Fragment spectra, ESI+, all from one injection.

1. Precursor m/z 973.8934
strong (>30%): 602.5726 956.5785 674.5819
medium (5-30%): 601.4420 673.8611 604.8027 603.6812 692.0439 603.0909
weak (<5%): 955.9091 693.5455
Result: Ion formula probably C62H118NO6+. What was isolated is the M+1 isotope of that ion. Estimated probability 0.76. Observed at 29.3 min.

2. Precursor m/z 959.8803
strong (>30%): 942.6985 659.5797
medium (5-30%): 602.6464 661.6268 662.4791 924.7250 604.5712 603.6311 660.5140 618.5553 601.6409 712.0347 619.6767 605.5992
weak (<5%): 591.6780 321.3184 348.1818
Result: Ion formula probably C61H116NO6+. What was isolated is the M+1 isotope of that ion. Observed at 27.7 min.

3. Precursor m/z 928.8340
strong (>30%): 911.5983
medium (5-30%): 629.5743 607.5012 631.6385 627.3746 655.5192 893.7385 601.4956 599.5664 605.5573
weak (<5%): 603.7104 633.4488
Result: Ion formula probably C59H110NO6+. Some main peaks are unassigned, so the spectrum may be mixed. Observed at 26.8 min.

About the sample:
Sample origin: Mus musculus
Mass spectrometer: LTQ-FT Thermo Scientific
Genotype: wild type
Material: hepatocyte lipid droplets
Method: TG positive mode LC-MS, LTQ ion trap
Treatment: fasted, normal chow diet
Dataset: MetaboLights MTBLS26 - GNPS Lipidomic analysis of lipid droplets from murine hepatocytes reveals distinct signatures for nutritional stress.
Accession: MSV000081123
